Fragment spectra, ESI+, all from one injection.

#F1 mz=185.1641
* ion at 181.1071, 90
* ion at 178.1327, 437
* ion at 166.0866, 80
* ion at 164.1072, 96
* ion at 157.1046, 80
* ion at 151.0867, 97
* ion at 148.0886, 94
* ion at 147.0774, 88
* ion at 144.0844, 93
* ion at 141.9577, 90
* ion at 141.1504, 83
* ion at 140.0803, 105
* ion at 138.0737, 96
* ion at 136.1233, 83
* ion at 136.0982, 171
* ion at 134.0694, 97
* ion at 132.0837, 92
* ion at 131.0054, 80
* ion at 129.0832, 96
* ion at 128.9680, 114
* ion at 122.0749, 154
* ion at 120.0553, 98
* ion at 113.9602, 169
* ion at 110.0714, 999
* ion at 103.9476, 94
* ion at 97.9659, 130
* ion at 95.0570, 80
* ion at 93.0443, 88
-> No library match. No formula scored well. RT 0.7 min.

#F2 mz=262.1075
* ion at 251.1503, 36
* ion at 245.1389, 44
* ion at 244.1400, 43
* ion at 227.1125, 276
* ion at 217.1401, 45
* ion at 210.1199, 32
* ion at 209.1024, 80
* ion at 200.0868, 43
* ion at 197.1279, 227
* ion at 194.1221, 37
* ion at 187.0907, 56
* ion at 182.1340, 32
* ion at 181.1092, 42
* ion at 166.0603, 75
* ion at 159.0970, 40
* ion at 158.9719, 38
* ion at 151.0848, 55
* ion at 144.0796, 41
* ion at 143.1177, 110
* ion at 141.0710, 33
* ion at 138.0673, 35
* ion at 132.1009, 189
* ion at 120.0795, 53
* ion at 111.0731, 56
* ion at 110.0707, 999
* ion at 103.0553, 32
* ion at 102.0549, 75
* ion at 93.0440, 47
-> Tentative composition C14H16NO4+. This ion alone may not settle the call. Some main peaks are unassigned, so the spectrum may be mixed. RT 0.8 min.

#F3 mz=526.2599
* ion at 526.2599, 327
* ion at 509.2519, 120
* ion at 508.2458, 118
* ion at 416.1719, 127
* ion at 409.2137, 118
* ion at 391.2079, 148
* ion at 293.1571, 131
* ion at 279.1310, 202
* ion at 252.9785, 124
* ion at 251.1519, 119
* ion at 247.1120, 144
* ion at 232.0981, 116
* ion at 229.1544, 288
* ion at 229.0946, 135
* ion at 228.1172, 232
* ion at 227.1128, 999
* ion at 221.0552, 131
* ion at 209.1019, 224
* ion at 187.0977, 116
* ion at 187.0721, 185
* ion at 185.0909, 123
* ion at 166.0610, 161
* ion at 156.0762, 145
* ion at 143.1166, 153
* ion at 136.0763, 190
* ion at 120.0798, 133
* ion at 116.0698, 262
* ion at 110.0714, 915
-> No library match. No formula scored well. By mass alone: 136.0763 C8H10NO+, 116.0698 C5H10NO2+. RT 0.8 min.

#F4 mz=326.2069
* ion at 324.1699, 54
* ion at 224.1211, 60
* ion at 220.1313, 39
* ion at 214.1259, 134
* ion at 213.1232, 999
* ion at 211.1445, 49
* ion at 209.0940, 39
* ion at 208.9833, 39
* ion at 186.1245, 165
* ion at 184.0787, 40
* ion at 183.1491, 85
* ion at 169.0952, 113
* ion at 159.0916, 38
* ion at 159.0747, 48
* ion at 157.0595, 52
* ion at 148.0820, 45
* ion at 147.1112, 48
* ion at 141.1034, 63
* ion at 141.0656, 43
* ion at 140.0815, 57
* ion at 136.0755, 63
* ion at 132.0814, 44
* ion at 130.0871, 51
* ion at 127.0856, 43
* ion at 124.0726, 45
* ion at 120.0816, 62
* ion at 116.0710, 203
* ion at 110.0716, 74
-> Ion C16H28N3O4+, likely [M+H]+ of C16H27N3O4; structure open. Estimated probability 0.88. RT 0.8 min.
Peak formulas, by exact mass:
110.0716: C5H8N3+
116.0710: C5H10NO2+
127.0856: C6H11N2O+
132.0814: C9H10N+
136.0755: C8H10NO+
140.0815: C6H10N3O+
141.0656: C6H9N2O2+
157.0595: C6H9N2O3+
183.1491: C10H19N2O+
211.1445: C11H19N2O2+
213.1232: C10H17N2O3+
Structure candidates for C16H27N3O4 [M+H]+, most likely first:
40% Ile-Pro-Pro, CCC(C)C(N)C(=O)N1CCCC1C(=O)N1CCCC1C(=O)O
24% Leu-Pro-Pro, CC(C)CC(N)C(=O)N1CCCC1C(=O)N1CCCC1C(=O)O
36% not listed

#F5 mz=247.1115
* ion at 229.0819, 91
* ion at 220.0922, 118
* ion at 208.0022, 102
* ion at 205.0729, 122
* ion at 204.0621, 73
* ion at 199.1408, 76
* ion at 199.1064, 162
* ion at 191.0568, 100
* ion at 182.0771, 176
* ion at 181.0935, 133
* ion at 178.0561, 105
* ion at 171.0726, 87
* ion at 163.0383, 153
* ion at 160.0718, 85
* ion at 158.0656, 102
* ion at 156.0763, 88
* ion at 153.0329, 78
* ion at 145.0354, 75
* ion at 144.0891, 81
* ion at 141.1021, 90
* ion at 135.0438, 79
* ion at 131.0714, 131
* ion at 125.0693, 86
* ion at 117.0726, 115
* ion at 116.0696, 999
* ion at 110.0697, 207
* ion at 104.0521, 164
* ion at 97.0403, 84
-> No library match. No formula scored well. By mass alone: 116.0696 C5H10NO2+, 97.0403 C4H5N2O+. RT 0.8 min.

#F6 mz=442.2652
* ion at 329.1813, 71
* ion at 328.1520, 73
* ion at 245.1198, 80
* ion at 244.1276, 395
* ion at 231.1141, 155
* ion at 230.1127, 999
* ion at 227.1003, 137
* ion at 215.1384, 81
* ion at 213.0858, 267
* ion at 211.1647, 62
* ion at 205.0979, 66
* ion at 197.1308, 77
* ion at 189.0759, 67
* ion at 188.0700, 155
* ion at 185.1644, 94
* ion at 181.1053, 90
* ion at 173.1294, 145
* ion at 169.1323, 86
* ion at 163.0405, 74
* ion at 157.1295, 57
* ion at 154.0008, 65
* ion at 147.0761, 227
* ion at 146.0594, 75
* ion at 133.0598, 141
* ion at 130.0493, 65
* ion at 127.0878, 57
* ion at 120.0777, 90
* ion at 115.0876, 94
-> Ion C20H36N5O6+, likely [M+H]+ of C20H35N5O6; structure open. This scan alone may not settle the call. Estimated probability 0.91. RT 0.9 min.
Peak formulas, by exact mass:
130.0493: C5H8NO3+
133.0598: C4H9N2O3+
146.0594: C9H8NO+
147.0761: C5H11N2O3+
169.1323: C9H17N2O+
185.1644: C10H21N2O+
188.0700: C11H10NO2+
197.1308: C15H17+
205.0979: C11H13N2O2+
213.0858: C9H13N2O4+
215.1384: C10H19N2O3+
227.1003: C8H13N5O3+•
230.1127: C9H16N3O4+
244.1276: C10H18N3O4+
329.1813: C14H25N4O5+
Structure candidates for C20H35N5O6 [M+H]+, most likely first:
7% CCC(C)C(N)C(=O)NC(C(=O)N1CCCC1C(=O)NC(CC(N)=O)C(=O)O)C(C)C (in silico)
3% CC(C)CC(N)C(=O)NC(C(=O)N1CCCC1C(=O)NC(CC(N)=O)C(=O)O)C(C)C (in silico)
90% not listed

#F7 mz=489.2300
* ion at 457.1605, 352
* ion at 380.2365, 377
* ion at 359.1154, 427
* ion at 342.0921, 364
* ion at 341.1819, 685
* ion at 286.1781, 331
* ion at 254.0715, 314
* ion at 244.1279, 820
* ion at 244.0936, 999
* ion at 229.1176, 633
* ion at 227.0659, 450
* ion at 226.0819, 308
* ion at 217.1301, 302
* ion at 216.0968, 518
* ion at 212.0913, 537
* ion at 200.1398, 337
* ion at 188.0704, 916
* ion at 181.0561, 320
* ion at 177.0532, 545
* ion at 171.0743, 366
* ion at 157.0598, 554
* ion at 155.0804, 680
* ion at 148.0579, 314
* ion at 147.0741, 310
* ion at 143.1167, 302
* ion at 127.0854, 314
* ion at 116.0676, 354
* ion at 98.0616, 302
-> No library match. No formula scored well. By mass alone: 157.0598 C6H9N2O3+. RT 0.9 min.

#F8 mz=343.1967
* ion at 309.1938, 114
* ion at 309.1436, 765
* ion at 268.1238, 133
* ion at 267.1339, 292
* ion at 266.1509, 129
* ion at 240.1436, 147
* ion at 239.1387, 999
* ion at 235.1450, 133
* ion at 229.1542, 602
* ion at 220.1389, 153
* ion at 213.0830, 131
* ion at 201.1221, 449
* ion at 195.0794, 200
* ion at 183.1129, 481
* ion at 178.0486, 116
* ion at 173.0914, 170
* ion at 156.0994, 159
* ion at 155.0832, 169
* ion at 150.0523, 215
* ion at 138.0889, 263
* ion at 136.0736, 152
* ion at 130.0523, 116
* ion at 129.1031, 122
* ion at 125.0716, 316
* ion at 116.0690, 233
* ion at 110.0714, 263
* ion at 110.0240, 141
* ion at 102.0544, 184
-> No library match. Tentative formulas, best first: C15H27N4O5+ (score 0.77, explains 84%). The first would be C15H26N4O5 as [M+H]+. Under C15H27N4O5+: fragment formulas: 267.1339 C13H19N2O4+, 239.1387 C12H19N2O3+, 235.1450 C13H19N2O2+, 229.1542 C11H21N2O3+, 201.1221 C9H17N2O3+, 183.1129 C9H15N2O2+, 178.0486 C9H8NO3+, 173.0914 C7H13N2O3+, 125.0716 C6H9N2O+, 110.0714 C5H8N3+, 110.0240 C5H4NO2+, 102.0544 C4H8NO2+. RT 1.0 min.

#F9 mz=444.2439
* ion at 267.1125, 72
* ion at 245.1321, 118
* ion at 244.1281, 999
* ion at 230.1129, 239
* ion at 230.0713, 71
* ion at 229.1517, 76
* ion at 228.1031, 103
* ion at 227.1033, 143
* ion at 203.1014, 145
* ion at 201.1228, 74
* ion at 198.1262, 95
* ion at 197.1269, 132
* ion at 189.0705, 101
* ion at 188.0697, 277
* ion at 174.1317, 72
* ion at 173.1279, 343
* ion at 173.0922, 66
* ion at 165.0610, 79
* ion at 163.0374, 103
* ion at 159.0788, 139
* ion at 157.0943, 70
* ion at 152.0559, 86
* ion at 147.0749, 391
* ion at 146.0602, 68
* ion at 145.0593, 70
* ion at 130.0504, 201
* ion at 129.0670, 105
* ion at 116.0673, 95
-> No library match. No formula scored well. By mass alone: 145.0593 C5H9N2O3+, 130.0504 C5H8NO3+. RT 1.0 min.

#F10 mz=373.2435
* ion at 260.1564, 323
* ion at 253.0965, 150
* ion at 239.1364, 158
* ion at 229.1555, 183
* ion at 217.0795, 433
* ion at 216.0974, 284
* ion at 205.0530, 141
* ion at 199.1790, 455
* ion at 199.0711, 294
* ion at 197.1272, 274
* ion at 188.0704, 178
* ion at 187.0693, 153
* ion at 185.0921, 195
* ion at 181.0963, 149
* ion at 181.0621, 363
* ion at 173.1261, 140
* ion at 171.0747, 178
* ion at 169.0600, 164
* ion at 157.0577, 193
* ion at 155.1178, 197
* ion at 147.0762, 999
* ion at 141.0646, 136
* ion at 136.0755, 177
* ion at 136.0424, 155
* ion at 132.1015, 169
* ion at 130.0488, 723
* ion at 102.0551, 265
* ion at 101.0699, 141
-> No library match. No formula scored well. By mass alone: 169.0600 C7H9N2O3+, 102.0551 C4H8NO2+, 101.0699 C4H9N2O+. RT 1.0 min.

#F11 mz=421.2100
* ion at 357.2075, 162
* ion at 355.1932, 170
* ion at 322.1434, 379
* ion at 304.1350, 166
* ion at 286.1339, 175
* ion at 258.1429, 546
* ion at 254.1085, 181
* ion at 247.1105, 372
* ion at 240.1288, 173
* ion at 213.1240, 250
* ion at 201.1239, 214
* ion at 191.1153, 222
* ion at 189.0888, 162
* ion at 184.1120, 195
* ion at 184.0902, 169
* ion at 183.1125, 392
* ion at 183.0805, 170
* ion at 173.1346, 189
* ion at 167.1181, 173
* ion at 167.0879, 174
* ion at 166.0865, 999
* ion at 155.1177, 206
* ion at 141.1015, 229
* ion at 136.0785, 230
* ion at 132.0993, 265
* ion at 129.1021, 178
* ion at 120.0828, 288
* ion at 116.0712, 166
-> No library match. No formula scored well. By mass alone: 167.1181 C9H15N2O+, 116.0712 C5H10NO2+. RT 1.0 min.

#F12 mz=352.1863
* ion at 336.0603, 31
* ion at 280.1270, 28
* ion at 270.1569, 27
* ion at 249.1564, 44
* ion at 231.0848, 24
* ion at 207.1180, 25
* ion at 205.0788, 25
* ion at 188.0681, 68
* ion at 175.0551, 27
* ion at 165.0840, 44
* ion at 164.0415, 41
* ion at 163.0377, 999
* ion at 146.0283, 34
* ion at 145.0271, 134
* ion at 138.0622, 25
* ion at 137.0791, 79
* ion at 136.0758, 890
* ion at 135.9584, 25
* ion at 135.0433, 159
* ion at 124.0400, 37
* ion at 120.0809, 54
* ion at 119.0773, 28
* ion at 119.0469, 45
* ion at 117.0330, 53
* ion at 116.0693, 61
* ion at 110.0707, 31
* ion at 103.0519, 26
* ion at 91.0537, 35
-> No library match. Tentative formulas, best first: C17H26N3O5+ (score 0.35, explains 88%). By mass alone: 136.0758 C8H10NO+, 120.0809 C8H10N+, 116.0693 C5H10NO2+. RT 1.1 min.

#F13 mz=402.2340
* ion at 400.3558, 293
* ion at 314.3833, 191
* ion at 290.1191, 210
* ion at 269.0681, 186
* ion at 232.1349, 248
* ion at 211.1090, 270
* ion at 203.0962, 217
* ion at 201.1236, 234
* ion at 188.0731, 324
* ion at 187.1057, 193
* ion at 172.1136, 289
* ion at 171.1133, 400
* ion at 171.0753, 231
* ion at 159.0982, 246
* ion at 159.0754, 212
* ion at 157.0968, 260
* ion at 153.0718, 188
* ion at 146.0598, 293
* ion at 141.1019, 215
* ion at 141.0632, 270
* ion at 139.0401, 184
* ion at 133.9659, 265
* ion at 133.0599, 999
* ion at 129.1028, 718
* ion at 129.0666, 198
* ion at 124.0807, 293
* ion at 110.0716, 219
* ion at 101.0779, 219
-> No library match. No formula scored well. By mass alone: 159.0754 C6H11N2O3+, 129.1028 C6H13N2O+. RT 1.1 min.

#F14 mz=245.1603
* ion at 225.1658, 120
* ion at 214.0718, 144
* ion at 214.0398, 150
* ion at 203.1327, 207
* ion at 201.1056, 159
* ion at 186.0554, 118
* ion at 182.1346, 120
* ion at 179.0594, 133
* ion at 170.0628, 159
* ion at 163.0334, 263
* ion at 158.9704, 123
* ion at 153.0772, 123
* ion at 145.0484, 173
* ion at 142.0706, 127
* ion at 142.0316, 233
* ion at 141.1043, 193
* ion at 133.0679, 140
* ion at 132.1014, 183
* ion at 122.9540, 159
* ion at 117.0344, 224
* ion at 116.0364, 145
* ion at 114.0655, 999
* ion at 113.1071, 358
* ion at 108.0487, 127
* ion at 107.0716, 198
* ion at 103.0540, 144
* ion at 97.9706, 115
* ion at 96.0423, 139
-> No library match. No formula scored well. By mass alone: 114.0655 C4H8N3O+, 113.1071 C6H13N2+. RT 1.1 min.

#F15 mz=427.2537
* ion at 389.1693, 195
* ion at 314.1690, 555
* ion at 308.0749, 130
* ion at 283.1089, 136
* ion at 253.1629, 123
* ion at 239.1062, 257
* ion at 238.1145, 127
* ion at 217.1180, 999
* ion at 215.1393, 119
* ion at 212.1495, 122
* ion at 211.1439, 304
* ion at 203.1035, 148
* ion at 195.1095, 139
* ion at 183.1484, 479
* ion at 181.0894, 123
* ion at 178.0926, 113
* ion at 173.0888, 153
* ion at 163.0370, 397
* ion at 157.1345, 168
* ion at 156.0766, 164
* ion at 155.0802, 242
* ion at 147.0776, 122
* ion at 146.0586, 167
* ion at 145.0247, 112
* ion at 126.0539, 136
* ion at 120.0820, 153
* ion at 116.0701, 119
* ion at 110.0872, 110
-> Ion C20H35N4O6+, likely [M+H]+ of C20H34N4O6; structure open. This scan alone may not settle the call. Estimated probability 0.74. RT 1.2 min.
Peak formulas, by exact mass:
116.0701: C5H10NO2+
126.0539: C6H8NO2+
145.0247: C4H5N2O4+
155.0802: C7H11N2O2+
156.0766: C6H10N3O2+
163.0370: C7H5N3O2+•
181.0894: C13H11N+•
183.1484: C10H19N2O+
203.1035: C8H15N2O4+
211.1439: C11H19N2O2+
215.1393: C10H19N2O3+
217.1180: C9H17N2O4+
253.1629: C11H25O6+
314.1690: C14H24N3O5+
Structure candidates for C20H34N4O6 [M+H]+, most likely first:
7% CCC(C)C(N)C(=O)N1CCCC1C(=O)N1CCCC1C(=O)NC(C(=O)O)C(C)O (in silico)
4% CC(C)CC(N)C(=O)N1CCCC1C(=O)N1CCCC1C(=O)NC(C(=O)O)C(C)O (in silico)
89% not listed

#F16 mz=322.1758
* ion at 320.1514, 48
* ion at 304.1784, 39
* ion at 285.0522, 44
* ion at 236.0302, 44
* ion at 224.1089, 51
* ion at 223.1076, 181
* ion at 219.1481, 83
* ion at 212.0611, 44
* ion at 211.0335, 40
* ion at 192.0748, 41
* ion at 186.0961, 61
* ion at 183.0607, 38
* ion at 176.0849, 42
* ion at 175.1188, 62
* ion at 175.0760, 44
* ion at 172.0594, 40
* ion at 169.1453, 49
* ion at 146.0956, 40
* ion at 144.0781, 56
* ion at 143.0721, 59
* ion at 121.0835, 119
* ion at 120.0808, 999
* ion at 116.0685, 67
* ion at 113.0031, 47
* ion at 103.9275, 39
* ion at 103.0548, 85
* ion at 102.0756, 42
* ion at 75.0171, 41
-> Ion C16H24N3O4+, likely [M+H]+ of C16H23N3O4; structure open. Estimated probability 0.79. RT 1.4 min.
Peak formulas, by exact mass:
103.0548: C8H7+
120.0808: C8H10N+
146.0956: C10H12N+
175.0760: C11H11O2+
219.1481: C13H19N2O+
223.1076: C11H15N2O3+ (C5H9NO lost)
Structure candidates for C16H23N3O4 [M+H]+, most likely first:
15% Phe-Val-Gly, CC(C)C(NC(=O)C(N)Cc1ccccc1)C(=O)NCC(=O)O
7% Phe-Gly-Val, CC(C)C(NC(=O)CNC(=O)C(N)Cc1ccccc1)C(=O)O
5% Val-Phe-Gly, CC(C)C(N)C(=O)NC(Cc1ccccc1)C(=O)NCC(=O)O
73% not listed

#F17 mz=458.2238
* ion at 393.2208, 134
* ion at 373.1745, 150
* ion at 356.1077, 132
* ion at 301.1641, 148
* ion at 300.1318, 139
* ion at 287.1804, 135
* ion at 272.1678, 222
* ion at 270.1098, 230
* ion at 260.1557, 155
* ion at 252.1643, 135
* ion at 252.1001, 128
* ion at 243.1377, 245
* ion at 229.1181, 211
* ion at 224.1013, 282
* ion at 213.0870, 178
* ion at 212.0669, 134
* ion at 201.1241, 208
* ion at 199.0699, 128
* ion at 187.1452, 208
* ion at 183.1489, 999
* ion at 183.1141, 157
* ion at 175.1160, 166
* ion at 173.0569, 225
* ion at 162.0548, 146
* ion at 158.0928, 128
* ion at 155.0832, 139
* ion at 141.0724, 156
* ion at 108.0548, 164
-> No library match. No formula scored well. By mass alone: 108.0548 C5H6N3+. RT 1.5 min.

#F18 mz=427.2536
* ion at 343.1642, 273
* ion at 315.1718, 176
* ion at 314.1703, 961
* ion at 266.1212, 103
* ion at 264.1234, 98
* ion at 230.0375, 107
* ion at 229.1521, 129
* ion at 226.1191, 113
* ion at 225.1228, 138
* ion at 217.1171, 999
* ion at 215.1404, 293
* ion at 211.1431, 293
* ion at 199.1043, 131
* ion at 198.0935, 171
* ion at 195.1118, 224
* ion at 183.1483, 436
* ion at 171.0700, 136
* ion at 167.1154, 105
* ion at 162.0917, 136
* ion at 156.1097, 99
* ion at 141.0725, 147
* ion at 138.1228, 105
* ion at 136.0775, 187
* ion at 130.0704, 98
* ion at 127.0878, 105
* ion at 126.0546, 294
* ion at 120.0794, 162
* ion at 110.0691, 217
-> Tentative composition C20H35N4O6+. Estimated probability 0.56. RT 1.7 min.
Peak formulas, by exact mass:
120.0794: C8H10N+
126.0546: C6H8NO2+
162.0917: C10H12NO+
183.1483: C10H19N2O+
195.1118: C10H15N2O2+
199.1043: C4H15N4O5+
211.1431: C11H19N2O2+
215.1404: C13H17N3+•
217.1171: C9H17N2O4+
225.1228: C11H17N2O3+
264.1234: C14H18NO4+
314.1703: C14H24N3O5+
Structure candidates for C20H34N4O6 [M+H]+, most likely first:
9% CC(C)CC(N)C(=O)N1CCCC1C(=O)N1CCCC1C(=O)NC(C(=O)O)C(C)O (in silico)
3% CCC(C)C(N)C(=O)N1CCCC1C(=O)N1CCCC1C(=O)NC(C(=O)O)C(C)O (in silico)
88% not listed

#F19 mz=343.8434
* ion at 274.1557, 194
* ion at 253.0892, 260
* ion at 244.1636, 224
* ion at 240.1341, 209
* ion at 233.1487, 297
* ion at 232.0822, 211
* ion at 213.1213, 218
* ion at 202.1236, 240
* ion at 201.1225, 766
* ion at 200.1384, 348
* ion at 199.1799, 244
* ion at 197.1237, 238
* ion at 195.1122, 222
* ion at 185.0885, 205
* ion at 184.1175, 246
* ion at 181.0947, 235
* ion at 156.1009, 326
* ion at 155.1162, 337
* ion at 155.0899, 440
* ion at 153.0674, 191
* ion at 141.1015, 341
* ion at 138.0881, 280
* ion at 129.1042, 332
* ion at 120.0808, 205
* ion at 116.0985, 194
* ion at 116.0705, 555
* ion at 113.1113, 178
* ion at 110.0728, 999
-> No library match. No formula scored well. By mass alone: 120.0808 C8H10N+, 116.0705 C5H10NO2+. RT 1.7 min.

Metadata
Organisms in the study include: Homo sapiens, Rattus norvegicus
Instrument: maXis
Preparation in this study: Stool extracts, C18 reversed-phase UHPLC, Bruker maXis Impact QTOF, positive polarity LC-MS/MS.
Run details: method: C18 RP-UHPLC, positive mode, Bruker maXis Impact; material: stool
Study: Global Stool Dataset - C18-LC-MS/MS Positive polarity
